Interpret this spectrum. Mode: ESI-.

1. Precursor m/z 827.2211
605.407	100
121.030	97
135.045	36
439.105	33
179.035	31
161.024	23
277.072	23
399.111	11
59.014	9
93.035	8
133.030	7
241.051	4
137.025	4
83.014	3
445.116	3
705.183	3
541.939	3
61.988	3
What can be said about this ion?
By mass alone: 93.035 C6H5O-, 59.014 C2H3O2-. Energy setting: 27.5.

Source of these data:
Study organism: Prunus persica
Acquired on: Q Exactive
Dataset: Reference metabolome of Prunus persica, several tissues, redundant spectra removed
